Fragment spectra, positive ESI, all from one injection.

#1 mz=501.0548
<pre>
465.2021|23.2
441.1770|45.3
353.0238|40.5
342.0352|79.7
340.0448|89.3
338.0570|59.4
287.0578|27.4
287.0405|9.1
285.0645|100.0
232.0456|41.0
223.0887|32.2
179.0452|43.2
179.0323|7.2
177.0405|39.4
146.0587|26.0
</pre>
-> No confident match or formula. Eluted at 0.4 min.

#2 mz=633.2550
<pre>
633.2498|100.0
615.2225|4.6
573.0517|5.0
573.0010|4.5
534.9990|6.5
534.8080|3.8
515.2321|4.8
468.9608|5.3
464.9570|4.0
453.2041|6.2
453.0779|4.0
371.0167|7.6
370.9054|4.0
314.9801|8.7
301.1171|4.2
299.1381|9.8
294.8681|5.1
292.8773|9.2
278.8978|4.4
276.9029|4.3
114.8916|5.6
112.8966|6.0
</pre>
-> Tentative composition C33H37N4O9+. The call may need more than this one scan. Eluted at 0.4 min.

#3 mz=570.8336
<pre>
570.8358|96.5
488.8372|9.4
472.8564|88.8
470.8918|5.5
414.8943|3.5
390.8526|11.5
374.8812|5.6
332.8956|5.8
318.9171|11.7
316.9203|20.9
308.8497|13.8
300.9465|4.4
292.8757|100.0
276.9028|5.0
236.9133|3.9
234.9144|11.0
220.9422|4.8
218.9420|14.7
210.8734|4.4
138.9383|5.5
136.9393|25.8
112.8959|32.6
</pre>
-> Likely inorganic or metal-containing ion. Estimated probability 0.80. Eluted at 0.4 min.

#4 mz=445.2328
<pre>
445.2331|100.0 C24H33N2O6+ (precursor)
427.2939|3.1
406.9481|1.1
401.1689|1.4 C21H25N2O6+ (C3H8 lost)
399.2884|1.4
399.1869|1.1
385.1161|0.8
271.2052|16.8 C19H27O+ (C5H6N2O5 lost)
253.1952|10.1 C19H25+ (C5H8N2O6 lost)
252.1047|1.0
224.1057|6.8 C15H14NO+
194.1153|8.9
177.0869|1.8 C6H13N2O4+
159.1179|2.7
157.1051|0.8
157.0968|1.0 C7H13N2O2+
147.1212|1.5
134.0944|2.4
121.0981|2.4 C4H13N2O2+
117.0707|2.7 C9H9+
105.0317|2.9
59.0619|17.4
</pre>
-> The ion is C24H33N2O6+. This ion alone may not settle the call. Estimated probability 0.95. Eluted at 0.6 min.

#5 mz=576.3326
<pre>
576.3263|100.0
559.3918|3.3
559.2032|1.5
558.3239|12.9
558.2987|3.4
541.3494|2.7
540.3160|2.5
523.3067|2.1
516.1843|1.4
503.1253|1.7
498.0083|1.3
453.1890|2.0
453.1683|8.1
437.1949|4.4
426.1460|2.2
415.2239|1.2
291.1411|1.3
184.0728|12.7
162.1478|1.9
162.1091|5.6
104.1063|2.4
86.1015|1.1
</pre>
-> Neutral losses: H2O to 558.3239. Small ions: 162.1478 C8H20NO2+, 104.1063 C5H14NO+. Possible markers: 104.1063 (choline). Eluted at 0.6 min.

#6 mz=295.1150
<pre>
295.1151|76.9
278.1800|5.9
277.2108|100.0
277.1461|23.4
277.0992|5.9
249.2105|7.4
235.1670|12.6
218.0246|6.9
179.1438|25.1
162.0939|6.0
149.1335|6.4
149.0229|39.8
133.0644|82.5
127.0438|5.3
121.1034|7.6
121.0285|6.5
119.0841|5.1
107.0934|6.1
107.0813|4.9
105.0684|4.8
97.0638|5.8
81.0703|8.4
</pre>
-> Tentative composition C10H19N2O8+. The call may need more than this one scan. Eluted at 0.6 min.

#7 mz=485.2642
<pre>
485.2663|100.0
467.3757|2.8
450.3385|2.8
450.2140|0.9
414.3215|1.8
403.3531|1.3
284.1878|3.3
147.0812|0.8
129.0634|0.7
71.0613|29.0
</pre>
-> Small ions: 71.0613 C3H7N2+. Formula candidates: C27H37N2O6+, score 0.11. Eluted at 0.6 min.

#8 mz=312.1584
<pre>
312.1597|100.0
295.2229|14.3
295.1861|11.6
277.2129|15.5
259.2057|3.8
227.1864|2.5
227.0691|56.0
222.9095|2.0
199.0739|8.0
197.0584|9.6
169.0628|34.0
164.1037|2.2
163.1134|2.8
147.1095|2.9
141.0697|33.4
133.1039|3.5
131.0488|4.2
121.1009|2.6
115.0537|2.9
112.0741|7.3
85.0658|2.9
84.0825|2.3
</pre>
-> Small ions: 141.0697 C11H9+, 115.0537 C9H7+, 85.0658 C5H9O+. Eluted at 0.7 min.

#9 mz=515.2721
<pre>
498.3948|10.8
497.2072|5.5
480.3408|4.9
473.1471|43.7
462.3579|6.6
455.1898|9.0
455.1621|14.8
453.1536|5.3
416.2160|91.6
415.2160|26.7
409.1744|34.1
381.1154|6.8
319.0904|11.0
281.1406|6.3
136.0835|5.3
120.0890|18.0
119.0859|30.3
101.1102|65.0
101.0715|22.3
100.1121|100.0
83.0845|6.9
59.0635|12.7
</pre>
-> Small ions: 119.0859 C9H11+, 101.0715 C4H9N2O+, 100.1121 C6H14N+, 83.0845 C6H11+. Eluted at 0.8 min.

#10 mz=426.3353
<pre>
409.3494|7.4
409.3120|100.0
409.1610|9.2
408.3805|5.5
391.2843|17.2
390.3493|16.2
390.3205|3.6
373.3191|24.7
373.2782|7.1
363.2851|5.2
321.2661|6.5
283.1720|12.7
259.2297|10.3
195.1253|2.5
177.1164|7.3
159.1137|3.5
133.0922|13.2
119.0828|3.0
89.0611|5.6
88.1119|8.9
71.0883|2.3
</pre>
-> Formula candidates: C28H44NO2+, score 0.74. Under C28H44NO2+: peaks explained: 409.3120 C28H41O2+, 88.1119 C5H14N+. Eluted at 1.0 min.

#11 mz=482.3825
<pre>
482.3801|42.6 C28H52NO5+ (precursor)
465.3585|98.7 C28H49O5+ (NH3 lost)
447.3441|100.0 C28H47O4+ (H2O + NH3 lost)
429.3363|67.4 C28H45O3+ (2 H2O + NH3 lost)
426.1199|5.7
422.1438|7.2
419.3521|12.6 C27H47O3+ (CH5NO2 lost)
411.3286|35.4
401.3440|36.7
393.3186|7.4
383.3259|6.0
365.3199|5.2 C27H41+ (CH11NO5 lost)
355.0786|5.6
333.2473|5.5
315.2333|5.7
313.2615|6.6
285.2455|6.3
281.2471|5.6 C18H33O2+
279.2291|14.2
277.2221|6.1
184.0720|21.6 C9H12O4+•
145.1009|5.5 C11H13+
</pre>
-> Ion C28H52NO5+, likely [M+NH4]+ of C28H48O5; structure open. Estimated probability 0.81. Eluted at 1.1 min.

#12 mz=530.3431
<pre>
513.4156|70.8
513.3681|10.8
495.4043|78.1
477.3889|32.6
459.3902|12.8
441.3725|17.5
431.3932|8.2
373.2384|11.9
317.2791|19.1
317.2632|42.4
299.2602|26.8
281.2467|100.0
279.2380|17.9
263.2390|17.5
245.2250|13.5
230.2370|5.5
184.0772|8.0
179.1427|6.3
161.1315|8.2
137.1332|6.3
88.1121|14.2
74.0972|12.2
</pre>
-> Small ions: 137.1332 C10H17+, 88.1121 C5H14N+, 74.0972 C4H12N+. Eluted at 1.1 min.

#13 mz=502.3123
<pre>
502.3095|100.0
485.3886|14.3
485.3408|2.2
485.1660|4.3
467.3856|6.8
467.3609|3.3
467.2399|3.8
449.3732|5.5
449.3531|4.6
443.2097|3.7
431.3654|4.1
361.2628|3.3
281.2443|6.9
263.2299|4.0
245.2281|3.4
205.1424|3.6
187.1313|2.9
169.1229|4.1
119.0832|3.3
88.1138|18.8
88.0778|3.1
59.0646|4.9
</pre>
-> Small ions: 169.1229 C10H17O2+. Eluted at 1.2 min.

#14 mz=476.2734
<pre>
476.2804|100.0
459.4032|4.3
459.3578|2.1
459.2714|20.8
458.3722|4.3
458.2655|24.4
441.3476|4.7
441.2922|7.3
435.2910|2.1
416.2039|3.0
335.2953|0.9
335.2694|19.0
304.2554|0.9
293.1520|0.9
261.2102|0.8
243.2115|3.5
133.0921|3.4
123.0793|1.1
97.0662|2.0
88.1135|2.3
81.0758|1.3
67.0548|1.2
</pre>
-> Small ions: 67.0548 C5H7+. Formula candidates: C25H38N3O6+, score 0.20. Eluted at 1.2 min.

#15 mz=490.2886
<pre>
490.2910|100.0 C22H46NNaO7P+ (precursor)
473.3000|2.4
455.3332|6.3
431.2135|44.2 C19H37NaO7P+ (C3H9N lost)
417.2224|4.7
361.2137|1.0
293.1870|1.3
285.2426|3.9 C17H33O3+
146.9775|2.3
104.1063|4.9 C5H14NO+
</pre>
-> A weak lead: LPC 14:0, C22H46NO7P, [M+Na]+. Estimated probability 0.51. Eluted at 1.2 min.

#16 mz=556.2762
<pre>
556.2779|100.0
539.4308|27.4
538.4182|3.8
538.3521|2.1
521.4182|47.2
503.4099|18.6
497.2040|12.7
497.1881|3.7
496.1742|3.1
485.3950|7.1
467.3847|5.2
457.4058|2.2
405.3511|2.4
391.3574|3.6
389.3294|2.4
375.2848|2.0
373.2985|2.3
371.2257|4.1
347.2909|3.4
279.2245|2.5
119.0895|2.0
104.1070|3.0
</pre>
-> Neutral losses: C3H9N to 497.2040. Small ions: 104.1070 C5H14NO+. Eluted at 1.2 min.

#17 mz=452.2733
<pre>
435.3740|8.1
435.3300|12.2
435.1700|16.2
434.3533|2.0
434.2892|3.0
434.2631|17.2 C21H41NO6P+ (H2O lost)
406.3802|5.9
399.3260|20.0
399.3016|22.4
391.2059|15.4
311.2585|100.0 C19H35O3+ (C2H8NO4P lost)
280.2585|6.5
239.1521|13.5 C13H21NO3+•
107.0888|3.0
</pre>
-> Ion C21H43NO7P+, likely [M+H]+ of C21H42NO7P; structure open. A better scan would help confirm this. Estimated probability 0.87. Eluted at 1.3 min.

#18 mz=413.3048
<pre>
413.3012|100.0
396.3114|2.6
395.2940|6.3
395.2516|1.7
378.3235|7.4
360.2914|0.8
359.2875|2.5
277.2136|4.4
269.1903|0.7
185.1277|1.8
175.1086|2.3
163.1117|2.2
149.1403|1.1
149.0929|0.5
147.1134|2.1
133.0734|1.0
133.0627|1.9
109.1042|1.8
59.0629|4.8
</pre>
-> Tentative composition C27H41O3+. Eluted at 1.3 min.

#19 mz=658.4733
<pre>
658.4738|100.0 C32H68NO12+ (precursor)
656.3595|1.3
641.4802|2.8
641.4440|16.1 C32H65O12+ (NH3 lost)
641.3337|0.9
641.3152|2.0
617.1913|2.4
617.1584|5.2
616.1721|0.9
599.3042|1.7
598.2560|5.9
542.3115|1.6
537.1805|1.2
484.3111|1.5 C22H46NO10+ (C10H22O2 lost)
359.2674|4.9
227.1995|37.2 C14H27O2+
133.0861|1.5 C6H13O3+
89.0602|1.0
</pre>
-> Tentatively CCCCCCCCCCCC(=O)OCCOCCOCCOCCOCCOCCOCCOCCOCCOCCO or a related isomer (C32H64O12, [M+NH4]+). Estimated probability 0.60. Eluted at 1.3 min.
Structure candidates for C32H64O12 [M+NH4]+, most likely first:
  CCCCCCCCCCCC(=O)OCCOCCOCCOCCOCCOCCOCCOCCOCCOCCO: 0.60
  none of these: 0.40

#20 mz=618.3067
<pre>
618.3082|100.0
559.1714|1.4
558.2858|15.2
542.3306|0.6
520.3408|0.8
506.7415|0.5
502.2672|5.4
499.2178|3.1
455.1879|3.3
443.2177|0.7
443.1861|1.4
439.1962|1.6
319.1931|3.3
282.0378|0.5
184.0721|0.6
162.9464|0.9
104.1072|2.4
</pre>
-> Neutral losses: C2H4O2 to 558.2858. Small ions: 104.1072 C5H14NO+. Possible markers: 104.1072 (choline). Eluted at 1.3 min.

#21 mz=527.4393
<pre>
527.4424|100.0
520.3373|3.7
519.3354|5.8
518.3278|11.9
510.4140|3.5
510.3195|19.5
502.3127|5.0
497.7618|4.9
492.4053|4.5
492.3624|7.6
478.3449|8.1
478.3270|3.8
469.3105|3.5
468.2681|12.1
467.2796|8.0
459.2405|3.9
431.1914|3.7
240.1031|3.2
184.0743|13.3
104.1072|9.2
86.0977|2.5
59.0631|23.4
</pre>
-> Neutral losses: NH3 to 510.4140. Small ions: 104.1072 C5H14NO+. Possible markers: 104.1072 (choline). Eluted at 1.6 min.

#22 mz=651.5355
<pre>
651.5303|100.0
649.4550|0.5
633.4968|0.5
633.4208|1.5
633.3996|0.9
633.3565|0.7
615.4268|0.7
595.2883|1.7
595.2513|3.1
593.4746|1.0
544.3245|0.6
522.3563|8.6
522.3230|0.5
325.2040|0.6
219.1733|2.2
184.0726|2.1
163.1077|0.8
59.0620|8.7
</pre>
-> Tentative composition C38H71N2O6+. This ion alone may not settle the call. Eluted at 1.9 min.

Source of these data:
Method: QTOF positive mode
Material: pooled human plasma standard
Run type: standard
Title: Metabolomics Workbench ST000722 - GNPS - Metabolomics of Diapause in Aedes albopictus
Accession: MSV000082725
